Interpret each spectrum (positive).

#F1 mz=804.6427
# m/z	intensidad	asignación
59.061	88
67.055	58	C5H7+
79.055	39
81.071	55	C6H9+
86.097	168	C5H12N+
95.086	43	C7H11+
102.129	39
105.071	38
125.000	85	C2H6O4P+
159.118	44	C12H15+
184.074	1000	C5H15NO4P+
185.077	46
349.236	43
367.336	62	C27H43+
385.274	90
385.346	39
746.605	68	C42H85NO7P+ loss of C3H6O
804.641	253
Assignment: Probably PC 37:0, C45H90NO8P, as [M+H]+. (p = 0.77). RT = 13.6 min

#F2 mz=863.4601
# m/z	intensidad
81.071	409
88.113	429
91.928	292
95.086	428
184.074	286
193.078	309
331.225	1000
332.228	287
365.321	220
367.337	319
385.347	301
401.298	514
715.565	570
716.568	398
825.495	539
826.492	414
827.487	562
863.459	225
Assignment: Mass differences fit HCl to 827.487. Small ions: 95.086 C7H11+, 88.113 C5H14N+, 81.071 C6H9+. No formula scored well. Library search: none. RT = 14.7 min

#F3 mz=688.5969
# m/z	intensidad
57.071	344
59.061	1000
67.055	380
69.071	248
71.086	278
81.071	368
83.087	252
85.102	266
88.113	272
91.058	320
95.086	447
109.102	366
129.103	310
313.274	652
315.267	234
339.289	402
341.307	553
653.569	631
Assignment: Small ions: 109.102 C8H13+, 95.086 C7H11+, 88.113 C5H14N+, 85.102 C6H13+, 83.087 C6H11+, 81.071 C6H9+, 71.086 C5H11+, 69.071 C5H9+, 67.055 C5H7+, 59.061 C2H7N2+, 57.071 C4H9+. No formula scored well. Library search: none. RT = 13.8 min

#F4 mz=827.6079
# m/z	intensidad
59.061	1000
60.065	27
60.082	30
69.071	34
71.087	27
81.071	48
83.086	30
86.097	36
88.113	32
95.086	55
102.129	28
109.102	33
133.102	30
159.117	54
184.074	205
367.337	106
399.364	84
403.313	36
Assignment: Small ions: 95.086 C7H11+, 59.061 C2H7N2+. No formula scored well. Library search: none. RT = 15.1 min

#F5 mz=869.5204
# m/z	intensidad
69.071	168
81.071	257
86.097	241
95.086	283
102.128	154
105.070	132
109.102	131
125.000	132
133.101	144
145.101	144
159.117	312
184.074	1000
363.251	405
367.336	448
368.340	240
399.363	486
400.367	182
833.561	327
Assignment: Small ions: 109.102 C8H13+, 105.070 C8H9+, 102.128 C6H16N+, 95.086 C7H11+, 86.097 C5H12N+, 81.071 C6H9+, 69.071 C5H9+. No formula scored well. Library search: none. RT = 15.3 min

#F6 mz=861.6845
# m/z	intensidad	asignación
66.034	41	C4H4N+
67.055	60	C5H7+
71.074	46
86.097	369	C5H12N+
88.113	53	C5H14N+
91.933	48
125.000	85
146.982	294
184.074	1000	C5H15NO4P+
197.082	42
444.027	41
467.944	46
678.611	219
679.616	53
802.604	59
803.625	47
861.693	315	precursor
Assignment: Tentatively the lipid SM 46:6;O2 (C51H93N2O6P, [M+H]+). (p = 0.61). RT = 14.0 min

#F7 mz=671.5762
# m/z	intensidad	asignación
69.071	139	C5H9+
81.071	321	C6H9+
83.086	126	C6H11+
91.932	137
95.086	339	C7H11+
105.070	133	C8H9+
107.086	118	C8H11+
109.102	286	C8H13+
119.086	118	C9H11+
121.102	126	C9H13+
135.117	279	C10H15+
147.117	316	C11H15+
149.133	146	C11H17+
161.133	313	C12H17+
175.148	135	C13H19+
369.352	1000	C27H45+
370.356	180
671.582	140	precursor
Assignment: Tentative composition C42H80KO3+. Another ion of the same compound would help confirm this. (p = 0.89). RT = 15.1 min

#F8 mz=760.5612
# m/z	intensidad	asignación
59.061	63	C2H7N2+
69.071	45	C5H9+
81.071	65	C6H9+
86.097	168	C5H12N+
95.086	69	C7H11+
97.102	35
109.102	35
125.000	101
133.102	36
159.117	58	C12H15+
184.074	1000
185.077	55
367.337	151
368.340	59
385.347	197
386.351	87
403.314	49
405.310	37
Assignment: Tentative composition C40H79N3O8P+. (p = 0.70). RT = 14.6 min

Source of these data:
Species: Homo sapiens
MS platform: Q-Exactive
Preparation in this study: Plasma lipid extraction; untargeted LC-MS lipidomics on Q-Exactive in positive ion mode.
Method: positive mode LC-MS, Q-Exactive
Material: plasma
Clinical group: normal control
Dataset: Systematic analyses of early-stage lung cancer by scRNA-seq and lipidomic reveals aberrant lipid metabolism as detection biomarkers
